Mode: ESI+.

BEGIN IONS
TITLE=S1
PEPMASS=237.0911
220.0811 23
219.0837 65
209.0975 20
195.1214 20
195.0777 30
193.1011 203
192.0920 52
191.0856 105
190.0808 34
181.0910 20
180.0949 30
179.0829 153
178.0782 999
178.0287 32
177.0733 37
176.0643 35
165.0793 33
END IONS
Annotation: Precursor loses CO2 to 193.1011, CH2O2 to 191.0856. Ranked ion formulas (unconfirmed): C16H13O2+ (score 0.93, explains 44%). Under C16H13O2+: main product ions: 193.1011 C15H13+, 191.0856 C15H11+. tR 324 s.

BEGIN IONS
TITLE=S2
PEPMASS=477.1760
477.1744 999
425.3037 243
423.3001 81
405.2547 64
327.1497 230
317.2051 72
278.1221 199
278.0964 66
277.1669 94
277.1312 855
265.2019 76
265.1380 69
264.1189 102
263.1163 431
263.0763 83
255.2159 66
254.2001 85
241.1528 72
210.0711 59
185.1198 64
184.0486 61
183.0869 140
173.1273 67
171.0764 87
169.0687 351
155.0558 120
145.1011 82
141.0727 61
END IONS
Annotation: Small ions: 145.1011 C11H13+. tR 319 s.

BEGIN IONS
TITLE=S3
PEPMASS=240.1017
224.1199 40
224.0921 45
224.0745 39
222.0904 166 C15H12NO+ (H2O lost)
211.0630 100
210.0906 39
209.0934 64
198.0925 149 C13H12NO+ (C2H2O lost)
197.1078 98
197.0846 79
196.1145 303
195.1080 124
194.0970 97 C14H12N+ (CH2O2 lost)
185.0878 36
185.0380 34
182.0931 211
181.0895 999
180.0815 268 C13H10N+ (C2H4O2 lost)
178.0807 55
175.0988 39
169.0667 66
167.0802 107
165.0766 61
159.1275 41
156.0911 44
133.1008 37
126.0250 72
105.0452 40
END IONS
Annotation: C15H14NO2+; most likely C15H13NO2 as [M+H]+. No structure assigned. (p = 0.84). tR 298 s.
Possible structures for C15H13NO2 [M+H]+ (probability): Hydroxyacetylaminofluorene, CC(=O)N(O)c1ccc2c(c1)Cc1ccccc1-2 0.35; not listed 0.65

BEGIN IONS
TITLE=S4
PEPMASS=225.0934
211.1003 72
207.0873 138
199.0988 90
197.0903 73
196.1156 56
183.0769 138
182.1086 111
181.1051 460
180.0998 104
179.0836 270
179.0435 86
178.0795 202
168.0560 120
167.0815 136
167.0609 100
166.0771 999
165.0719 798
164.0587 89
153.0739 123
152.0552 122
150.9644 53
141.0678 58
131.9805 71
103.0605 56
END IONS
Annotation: Precursor loses CO2 to 181.1051, C2H4O2 to 165.0719. tR 314 s.

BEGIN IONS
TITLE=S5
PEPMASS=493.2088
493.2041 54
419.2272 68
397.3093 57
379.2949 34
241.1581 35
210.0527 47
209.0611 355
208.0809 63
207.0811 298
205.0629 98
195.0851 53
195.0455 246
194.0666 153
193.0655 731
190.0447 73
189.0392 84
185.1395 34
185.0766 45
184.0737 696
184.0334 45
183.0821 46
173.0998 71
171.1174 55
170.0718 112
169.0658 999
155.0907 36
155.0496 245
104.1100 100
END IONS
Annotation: Ranked ion formulas (unconfirmed): C26H29N4O6+ (score 0.13, explains 87%). tR 336 s.

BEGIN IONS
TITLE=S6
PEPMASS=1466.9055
1434.2767 38
1267.2782 41
1197.7236 40
1157.8267 40
835.6841 63
819.2637 47
793.6808 42
776.6011 45
648.4780 41
631.6184 120
630.6210 180
528.2023 42
528.1646 47
454.1721 63
367.1375 65
366.1398 195 C14H24NO10+
292.1063 124 C17H14N3O2+
292.0515 38
275.0941 40
274.0927 99 C11H16NO7+
226.9481 145
205.0940 59
204.0876 999 C8H14NO5+
197.0311 41
187.0840 58
186.0765 124 C8H12NO4+
139.0596 47 C4H11O5+
104.1133 50
END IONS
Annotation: Tentative composition C73H132N3O26+. (p = 0.61). tR 469 s.
Possible structures for C73H131N3O26 [M+H]+ (probability): GM2 d18:1/24:1, CCCCCCCCC=CCCCCCCCCCCCCCC(=O)NC(COC1OC(CO)C(OC2OC(CO)C(OC3OC(CO)C(O)C(O)C3NC(C)=O)C(OC3(C(=O)O)CC(O)C(NC(C)=O)C(C(O)C(O)CO)O3)C2O)C(O)C1O)C(O)C=CCCCCCCCCCCCCC 0.30; GM2 d20:0/22:2, CCCCCC=CCC=CCCCCCCCCCCCC(=O)NC(COC1OC(CO)C(OC2OC(CO)C(OC3OC(CO)C(O)C(O)C3NC(C)=O)C(OC3(C(=O)O)CC(O)C(NC(C)=O)C(C(O)C(O)CO)O3)C2O)C(O)C1O)C(O)CCCCCCCCCCCCCCCCC 0.05; not listed 0.65

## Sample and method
Source given for the study: animalia
Instrument: maXis
Preparation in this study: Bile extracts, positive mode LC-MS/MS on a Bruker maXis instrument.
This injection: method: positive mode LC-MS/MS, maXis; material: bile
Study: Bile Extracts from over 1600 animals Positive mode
Keywords: Bile Acids, Animals, Bile Salts
